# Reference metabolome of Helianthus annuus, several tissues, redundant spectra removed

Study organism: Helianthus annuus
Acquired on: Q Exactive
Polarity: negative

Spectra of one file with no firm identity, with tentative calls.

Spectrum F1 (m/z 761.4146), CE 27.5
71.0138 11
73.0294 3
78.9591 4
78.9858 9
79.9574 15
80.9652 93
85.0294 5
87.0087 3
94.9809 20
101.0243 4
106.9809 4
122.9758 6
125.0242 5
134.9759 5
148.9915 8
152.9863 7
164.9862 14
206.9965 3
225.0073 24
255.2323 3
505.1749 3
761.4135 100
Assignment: Fragment formulas: 225.0073 C6H9O7S-, 94.9809 CH3O3S-, 80.9652 HO3S-. Tentatively the lipid SQDG 29:3;O (C38H66O13S, [M-H]-). (p = 0.56)

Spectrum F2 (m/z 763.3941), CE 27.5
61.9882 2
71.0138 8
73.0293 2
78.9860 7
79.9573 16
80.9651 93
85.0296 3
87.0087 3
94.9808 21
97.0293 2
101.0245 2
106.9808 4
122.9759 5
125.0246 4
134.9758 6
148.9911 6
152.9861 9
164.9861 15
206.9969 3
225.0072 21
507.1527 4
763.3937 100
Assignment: Fragments: 225.0072 C6H9O7S-, 164.9861 C4H5O5S-, 152.9861 C3H5O5S-, 94.9808 CH3O3S-, 80.9651 HO3S-, 71.0138 C3H3O2-. Tentatively the lipid SQDG 28:3;O2 (C37H64O14S, [M-H]-). (p = 0.66)

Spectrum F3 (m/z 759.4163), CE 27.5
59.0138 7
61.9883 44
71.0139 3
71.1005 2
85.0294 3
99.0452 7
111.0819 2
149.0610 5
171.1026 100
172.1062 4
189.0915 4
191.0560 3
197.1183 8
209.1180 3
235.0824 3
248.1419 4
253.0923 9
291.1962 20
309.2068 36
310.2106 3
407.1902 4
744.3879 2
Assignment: Best ion formula, uncertain: C38H63O15-.

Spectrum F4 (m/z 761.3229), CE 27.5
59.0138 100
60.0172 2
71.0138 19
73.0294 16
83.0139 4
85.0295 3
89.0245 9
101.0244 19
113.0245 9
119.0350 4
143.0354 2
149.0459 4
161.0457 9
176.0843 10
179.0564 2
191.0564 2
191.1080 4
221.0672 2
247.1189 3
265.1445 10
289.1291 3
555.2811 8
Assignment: Main product ions: 71.0138 C3H3O2-, 59.0138 C2H3O2-. Best ion formula, uncertain: C35H53O18-. (p = 0.61)

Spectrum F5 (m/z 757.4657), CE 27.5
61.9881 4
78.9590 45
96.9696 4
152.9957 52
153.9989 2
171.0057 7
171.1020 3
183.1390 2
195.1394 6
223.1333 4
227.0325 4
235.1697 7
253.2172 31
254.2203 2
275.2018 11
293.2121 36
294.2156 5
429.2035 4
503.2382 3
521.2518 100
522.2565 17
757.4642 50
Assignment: The ion is C40H70O11P-.

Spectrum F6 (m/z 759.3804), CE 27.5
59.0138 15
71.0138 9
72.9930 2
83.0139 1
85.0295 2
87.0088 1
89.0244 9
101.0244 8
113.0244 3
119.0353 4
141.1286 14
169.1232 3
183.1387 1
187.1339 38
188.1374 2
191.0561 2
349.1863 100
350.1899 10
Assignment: Low-mass fragments fit 141.1286 C9H17O-, 71.0138 C3H3O2-, 59.0138 C2H3O2-.

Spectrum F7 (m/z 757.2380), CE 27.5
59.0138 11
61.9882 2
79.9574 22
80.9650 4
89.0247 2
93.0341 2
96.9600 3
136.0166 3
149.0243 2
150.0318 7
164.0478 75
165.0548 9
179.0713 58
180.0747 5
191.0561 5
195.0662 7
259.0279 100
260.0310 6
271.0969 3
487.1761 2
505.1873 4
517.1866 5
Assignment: Low-mass fragments fit 150.0318 C6H4N3O2-, 59.0138 C2H3O2-.

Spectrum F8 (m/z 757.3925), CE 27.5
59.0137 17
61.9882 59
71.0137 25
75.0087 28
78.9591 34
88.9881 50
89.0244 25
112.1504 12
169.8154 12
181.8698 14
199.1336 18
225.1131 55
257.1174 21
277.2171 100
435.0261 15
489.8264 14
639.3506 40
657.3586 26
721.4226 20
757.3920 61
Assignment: Low-mass fragments fit 89.0244 C3H5O3-, 75.0087 C2H3O3-, 71.0137 C3H3O2-. Often a marker: 89.0244 (lactate); isomers are possible.

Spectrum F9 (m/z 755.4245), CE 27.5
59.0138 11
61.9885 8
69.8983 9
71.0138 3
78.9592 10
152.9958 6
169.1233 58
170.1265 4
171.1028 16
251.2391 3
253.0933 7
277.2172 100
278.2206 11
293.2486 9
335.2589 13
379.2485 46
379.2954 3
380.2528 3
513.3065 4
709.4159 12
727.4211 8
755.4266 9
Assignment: Low-mass fragments fit 171.1028 C9H15O3-, 59.0138 C2H3O2-.

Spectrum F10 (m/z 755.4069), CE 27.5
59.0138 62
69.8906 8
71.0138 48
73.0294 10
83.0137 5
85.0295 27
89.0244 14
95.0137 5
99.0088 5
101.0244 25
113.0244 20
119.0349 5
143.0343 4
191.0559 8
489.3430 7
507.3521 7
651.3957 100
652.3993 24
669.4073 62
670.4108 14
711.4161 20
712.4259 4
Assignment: Ion C35H63O17-, likely [M-H]- of C35H64O17; structure open. (p = 0.93)

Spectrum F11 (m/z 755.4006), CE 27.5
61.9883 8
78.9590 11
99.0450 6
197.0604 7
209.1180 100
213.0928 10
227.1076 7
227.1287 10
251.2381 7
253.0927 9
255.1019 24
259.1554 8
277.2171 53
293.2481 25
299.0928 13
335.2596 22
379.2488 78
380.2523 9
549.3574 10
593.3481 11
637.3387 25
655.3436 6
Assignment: Mass differences fit C6H10O5 to 593.3481. Low-mass fragments fit 99.0450 C5H7O2-.

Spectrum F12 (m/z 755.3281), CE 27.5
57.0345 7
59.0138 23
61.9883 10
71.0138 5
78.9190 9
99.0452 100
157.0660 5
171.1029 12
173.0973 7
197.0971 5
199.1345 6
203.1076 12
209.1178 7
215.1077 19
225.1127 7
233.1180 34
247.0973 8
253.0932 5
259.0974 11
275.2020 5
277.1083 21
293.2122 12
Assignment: Best ion formula, uncertain: C40H51O14-. (p = 0.59)

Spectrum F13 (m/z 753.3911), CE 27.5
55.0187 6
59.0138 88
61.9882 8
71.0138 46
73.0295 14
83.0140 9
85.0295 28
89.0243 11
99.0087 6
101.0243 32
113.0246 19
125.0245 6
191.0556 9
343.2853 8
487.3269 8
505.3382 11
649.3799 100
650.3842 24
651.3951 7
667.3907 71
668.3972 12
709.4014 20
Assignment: Ion C35H61O17-, likely [M-H]- of C35H62O17; structure open. (p = 0.93)

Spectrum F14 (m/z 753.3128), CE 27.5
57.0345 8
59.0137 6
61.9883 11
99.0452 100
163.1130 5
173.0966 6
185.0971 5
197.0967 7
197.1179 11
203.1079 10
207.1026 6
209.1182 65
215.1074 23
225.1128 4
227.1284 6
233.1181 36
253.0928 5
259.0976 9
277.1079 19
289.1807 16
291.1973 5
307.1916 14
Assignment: Low-mass fragments fit 99.0452 C5H7O2-, 59.0137 C2H3O2-, 57.0345 C3H5O-.

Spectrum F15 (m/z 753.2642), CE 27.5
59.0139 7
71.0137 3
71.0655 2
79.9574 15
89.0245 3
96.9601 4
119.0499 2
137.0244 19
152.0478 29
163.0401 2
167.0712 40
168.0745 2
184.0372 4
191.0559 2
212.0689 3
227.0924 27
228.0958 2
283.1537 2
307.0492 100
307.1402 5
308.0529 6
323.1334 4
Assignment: Low-mass fragments fit 137.0244 C7H5O3-, 59.0139 C2H3O2-. Often a marker: 137.0244 (hydroxybenzoate); isomers are possible.

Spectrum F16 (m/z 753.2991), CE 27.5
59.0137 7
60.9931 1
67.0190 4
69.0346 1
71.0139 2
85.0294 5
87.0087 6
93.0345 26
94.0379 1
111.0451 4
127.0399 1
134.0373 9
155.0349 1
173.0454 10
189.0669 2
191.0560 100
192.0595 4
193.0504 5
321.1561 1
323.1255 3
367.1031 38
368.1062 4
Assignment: Best ion formula, uncertain: C36H49O17-. (p = 0.57)

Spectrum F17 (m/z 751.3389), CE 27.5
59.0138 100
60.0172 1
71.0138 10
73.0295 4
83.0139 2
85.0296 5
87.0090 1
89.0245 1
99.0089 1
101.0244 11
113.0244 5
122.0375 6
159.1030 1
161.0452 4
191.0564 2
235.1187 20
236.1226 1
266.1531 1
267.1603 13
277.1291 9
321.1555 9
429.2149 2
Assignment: Best ion formula, uncertain: C34H55O18-. (p = 0.77)

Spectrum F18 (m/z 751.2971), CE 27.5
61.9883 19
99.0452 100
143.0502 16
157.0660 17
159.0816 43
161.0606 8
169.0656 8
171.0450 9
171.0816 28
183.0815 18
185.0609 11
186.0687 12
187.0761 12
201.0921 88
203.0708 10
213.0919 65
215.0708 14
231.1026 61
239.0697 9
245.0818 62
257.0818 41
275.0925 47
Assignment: Best ion formula, uncertain: C40H47O14-. (p = 0.59)

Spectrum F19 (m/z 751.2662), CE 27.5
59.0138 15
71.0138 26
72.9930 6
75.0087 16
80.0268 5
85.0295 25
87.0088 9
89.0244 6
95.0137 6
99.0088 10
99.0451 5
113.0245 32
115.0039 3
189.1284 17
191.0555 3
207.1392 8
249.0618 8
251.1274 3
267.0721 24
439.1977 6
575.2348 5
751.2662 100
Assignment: Candidate ion formulas, none certain: C26H48N4O19P-, score 0.11. Mass differences fit C6H8O6 to 575.2348. Low-mass fragments fit 113.0245 C5H5O3-, 85.0295 C4H5O2-, 71.0138 C3H3O2-. Often a marker: 113.0245 (hexuronic acid or hexose fragment); isomers are possible.

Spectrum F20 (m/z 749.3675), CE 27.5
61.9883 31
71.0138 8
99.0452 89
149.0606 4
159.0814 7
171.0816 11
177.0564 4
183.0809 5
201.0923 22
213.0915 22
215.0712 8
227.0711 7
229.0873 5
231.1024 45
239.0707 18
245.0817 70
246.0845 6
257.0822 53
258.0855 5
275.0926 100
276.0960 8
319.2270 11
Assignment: Low-mass fragments fit 171.0816 C12H11O-, 99.0452 C5H7O2-, 71.0138 C3H3O2-.

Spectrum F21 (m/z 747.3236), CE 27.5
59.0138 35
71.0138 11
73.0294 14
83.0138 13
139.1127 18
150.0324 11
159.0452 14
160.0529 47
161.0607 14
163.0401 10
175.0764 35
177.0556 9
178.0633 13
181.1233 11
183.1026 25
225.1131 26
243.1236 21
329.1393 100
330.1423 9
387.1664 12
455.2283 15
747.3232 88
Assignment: Ion C38H51O15-, likely [M-H]- of C38H52O15; structure open. (p = 0.85)

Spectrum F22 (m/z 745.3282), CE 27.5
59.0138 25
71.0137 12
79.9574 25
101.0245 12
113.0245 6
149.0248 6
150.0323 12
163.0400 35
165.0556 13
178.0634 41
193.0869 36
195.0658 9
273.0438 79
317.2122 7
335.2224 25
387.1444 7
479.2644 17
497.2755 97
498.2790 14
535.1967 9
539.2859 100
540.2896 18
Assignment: Fragment formulas: 193.0869 C11H13O3-, 163.0400 C9H7O3-. Best ion formula, uncertain: C35H53O17-.
